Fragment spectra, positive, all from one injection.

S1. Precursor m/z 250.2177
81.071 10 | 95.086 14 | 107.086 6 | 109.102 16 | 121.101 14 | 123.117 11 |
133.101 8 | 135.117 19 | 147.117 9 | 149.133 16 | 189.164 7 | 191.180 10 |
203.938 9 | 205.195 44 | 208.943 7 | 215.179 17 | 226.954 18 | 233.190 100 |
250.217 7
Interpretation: The ion is C16H28NO+. Estimated probability 0.99. tR 2058 s.
Peak formulas, by exact mass: 81.071 C6H9+ loss of C10H19NO; 95.086 C7H11+ loss of C9H17NO; 107.086 C8H11+ loss of C8H17NO; 109.102 C8H13+ loss of C8H15NO; 121.101 C9H13+ loss of C7H15NO; 123.117 C9H15+ loss of C7H13NO; 133.101 C10H13+ loss of C6H15NO; 135.117 C10H15+ loss of C6H13NO; 147.117 C11H15+ loss of C5H13NO; 149.133 C11H17+ loss of C5H11NO; 189.164 C14H21+ loss of C2H7NO; 191.180 C14H23+ loss of C2H5NO; 205.195 C15H25+ loss of CH3NO; 250.217 C16H28NO+ (precursor)

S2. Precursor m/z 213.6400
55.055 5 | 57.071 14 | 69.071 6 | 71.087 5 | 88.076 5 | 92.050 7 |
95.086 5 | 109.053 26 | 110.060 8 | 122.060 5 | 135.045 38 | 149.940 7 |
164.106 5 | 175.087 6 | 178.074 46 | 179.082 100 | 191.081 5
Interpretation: No annotation. tR 2055 s.

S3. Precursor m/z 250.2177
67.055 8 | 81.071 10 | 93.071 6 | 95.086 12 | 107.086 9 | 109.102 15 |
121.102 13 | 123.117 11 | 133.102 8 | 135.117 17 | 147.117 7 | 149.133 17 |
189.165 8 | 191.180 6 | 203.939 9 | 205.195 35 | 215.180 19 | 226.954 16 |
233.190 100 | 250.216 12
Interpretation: The ion is C16H28NO+. Estimated probability 0.99. tR 2055 s.
Peak formulas, by exact mass: 67.055 C5H7+ loss of C11H21NO; 81.071 C6H9+ loss of C10H19NO; 93.071 C7H9+ loss of C9H19NO; 95.086 C7H11+ loss of C9H17NO; 107.086 C8H11+ loss of C8H17NO; 109.102 C8H13+ loss of C8H15NO; 121.102 C9H13+ loss of C7H15NO; 123.117 C9H15+ loss of C7H13NO; 133.102 C10H13+ loss of C6H15NO; 135.117 C10H15+ loss of C6H13NO; 147.117 C11H15+ loss of C5H13NO; 149.133 C11H17+ loss of C5H11NO; 189.165 C14H21+ loss of C2H7NO; 191.180 C14H23+ loss of C2H5NO; 205.195 C15H25+ loss of CH3NO; 215.180 C16H23+ loss of H2O + NH3; 250.216 C16H28NO+ (precursor)

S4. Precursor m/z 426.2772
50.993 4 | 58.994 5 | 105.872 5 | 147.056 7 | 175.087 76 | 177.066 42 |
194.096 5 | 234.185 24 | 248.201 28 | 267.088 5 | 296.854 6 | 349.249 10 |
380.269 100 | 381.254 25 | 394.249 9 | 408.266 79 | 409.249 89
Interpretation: Precursor loses H2O to 408.266. Small ions: 147.056 C8H7N2O+. tR 2054 s.

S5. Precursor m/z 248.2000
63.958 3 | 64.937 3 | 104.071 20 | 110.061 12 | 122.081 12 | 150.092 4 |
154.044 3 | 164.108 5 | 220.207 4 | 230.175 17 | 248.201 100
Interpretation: Small ions: 164.108 C10H14NO+, 150.092 C9H12NO+, 110.061 C6H8NO+. tR 2058 s.

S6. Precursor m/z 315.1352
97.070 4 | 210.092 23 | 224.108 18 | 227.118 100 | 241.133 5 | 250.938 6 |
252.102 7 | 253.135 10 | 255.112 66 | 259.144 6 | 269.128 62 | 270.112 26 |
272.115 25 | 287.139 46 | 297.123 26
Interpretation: Ion formula probably C17H19N2O4+. A better scan would help confirm this. tR 2053 s.

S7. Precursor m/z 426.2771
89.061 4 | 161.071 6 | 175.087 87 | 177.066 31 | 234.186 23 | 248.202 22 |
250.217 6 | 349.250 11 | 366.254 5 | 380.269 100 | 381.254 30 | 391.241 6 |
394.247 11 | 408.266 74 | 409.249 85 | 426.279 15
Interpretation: The ion is C25H36N3O3+. tR 2057 s.

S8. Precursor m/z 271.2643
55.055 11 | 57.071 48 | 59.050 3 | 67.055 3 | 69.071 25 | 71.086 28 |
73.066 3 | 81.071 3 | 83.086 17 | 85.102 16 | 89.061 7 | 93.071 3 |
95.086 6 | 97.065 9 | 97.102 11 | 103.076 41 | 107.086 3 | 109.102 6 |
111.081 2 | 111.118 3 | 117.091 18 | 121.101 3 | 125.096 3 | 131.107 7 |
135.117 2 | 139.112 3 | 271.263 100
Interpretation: Small ions: 131.107 C7H15O2+, 117.091 C6H13O2+, 111.118 C8H15+, 103.076 C5H11O2+, 97.102 C7H13+, 89.061 C4H9O2+, 85.102 C6H13+, 83.086 C6H11+, 73.066 C4H9O+, 71.086 C5H11+. tR 2057 s.

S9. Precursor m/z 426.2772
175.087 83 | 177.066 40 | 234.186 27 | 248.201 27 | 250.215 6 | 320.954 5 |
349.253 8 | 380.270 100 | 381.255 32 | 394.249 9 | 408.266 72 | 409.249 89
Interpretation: The ion is C25H36N3O3+. tR 2056 s.

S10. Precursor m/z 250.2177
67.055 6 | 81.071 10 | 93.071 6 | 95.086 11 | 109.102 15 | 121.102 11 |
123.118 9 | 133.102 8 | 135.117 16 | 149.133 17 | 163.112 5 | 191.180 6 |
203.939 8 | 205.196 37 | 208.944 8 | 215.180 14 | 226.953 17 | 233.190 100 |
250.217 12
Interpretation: The ion is C16H28NO+. Estimated probability 0.99. tR 2053 s.
Peak formulas, by exact mass: 67.055 C5H7+ loss of C11H21NO; 81.071 C6H9+ loss of C10H19NO; 93.071 C7H9+ loss of C9H19NO; 95.086 C7H11+ loss of C9H17NO; 109.102 C8H13+ loss of C8H15NO; 121.102 C9H13+ loss of C7H15NO; 123.118 C9H15+ loss of C7H13NO; 133.102 C10H13+ loss of C6H15NO; 135.117 C10H15+ loss of C6H13NO; 149.133 C11H17+ loss of C5H11NO; 163.112 C11H15O+ loss of C5H13N; 191.180 C14H23+ loss of C2H5NO; 205.196 C15H25+ loss of CH3NO; 215.180 C16H23+ loss of H2O + NH3; 250.217 C16H28NO+ (precursor)

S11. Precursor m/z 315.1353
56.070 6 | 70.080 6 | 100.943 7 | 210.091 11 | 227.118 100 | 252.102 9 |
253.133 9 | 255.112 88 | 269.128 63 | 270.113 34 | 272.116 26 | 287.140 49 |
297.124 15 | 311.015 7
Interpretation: Ion formula probably C17H19N2O4+. A better scan would help confirm this. tR 2055 s.

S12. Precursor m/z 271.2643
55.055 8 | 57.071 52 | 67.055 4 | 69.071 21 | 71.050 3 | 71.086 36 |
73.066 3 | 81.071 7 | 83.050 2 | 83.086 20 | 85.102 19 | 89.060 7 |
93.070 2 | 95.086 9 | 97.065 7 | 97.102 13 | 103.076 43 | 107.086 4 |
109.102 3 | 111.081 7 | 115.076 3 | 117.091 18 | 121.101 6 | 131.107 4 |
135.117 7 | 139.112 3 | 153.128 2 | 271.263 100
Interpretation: Small ions: 131.107 C7H15O2+, 117.091 C6H13O2+, 103.076 C5H11O2+, 97.102 C7H13+, 89.060 C4H9O2+, 85.102 C6H13+, 83.086 C6H11+, 73.066 C4H9O+, 71.086 C5H11+, 71.050 C4H7O+, 69.071 C5H9+. tR 2056 s.

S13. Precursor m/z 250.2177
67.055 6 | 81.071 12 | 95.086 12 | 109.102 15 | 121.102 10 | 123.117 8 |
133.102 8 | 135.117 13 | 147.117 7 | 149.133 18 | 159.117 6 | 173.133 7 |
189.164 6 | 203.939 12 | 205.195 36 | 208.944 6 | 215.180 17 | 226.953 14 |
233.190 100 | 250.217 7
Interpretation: The ion is C16H28NO+. Estimated probability 0.99. tR 2056 s.
Peak formulas, by exact mass: 67.055 C5H7+ loss of C11H21NO; 81.071 C6H9+ loss of C10H19NO; 95.086 C7H11+ loss of C9H17NO; 109.102 C8H13+ loss of C8H15NO; 121.102 C9H13+ loss of C7H15NO; 123.117 C9H15+ loss of C7H13NO; 133.102 C10H13+ loss of C6H15NO; 135.117 C10H15+ loss of C6H13NO; 147.117 C11H15+ loss of C5H13NO; 149.133 C11H17+ loss of C5H11NO; 173.133 C13H17+ loss of C3H11NO; 189.164 C14H21+ loss of C2H7NO; 205.195 C15H25+ loss of CH3NO; 215.180 C16H23+ loss of H2O + NH3; 250.217 C16H28NO+ (precursor)

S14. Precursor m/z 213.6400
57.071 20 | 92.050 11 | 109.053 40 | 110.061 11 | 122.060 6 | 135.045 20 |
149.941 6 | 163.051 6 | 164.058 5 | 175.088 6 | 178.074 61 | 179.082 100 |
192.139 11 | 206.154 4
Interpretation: No annotation. tR 2056 s.

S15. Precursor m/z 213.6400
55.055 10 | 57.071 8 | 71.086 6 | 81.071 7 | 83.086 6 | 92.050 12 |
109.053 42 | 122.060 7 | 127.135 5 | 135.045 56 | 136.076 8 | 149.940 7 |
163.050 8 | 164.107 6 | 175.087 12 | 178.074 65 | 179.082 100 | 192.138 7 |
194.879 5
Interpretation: No confident match or formula. tR 2053 s.

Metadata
Organism: Streptomyces coelicolor
Mass spectrometer: Diones UltiMate 3000
Preparation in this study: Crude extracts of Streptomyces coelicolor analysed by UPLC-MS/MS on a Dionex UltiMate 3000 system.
Data set: Streptomyces data August 2019
Tags: Streptomyces
MassIVE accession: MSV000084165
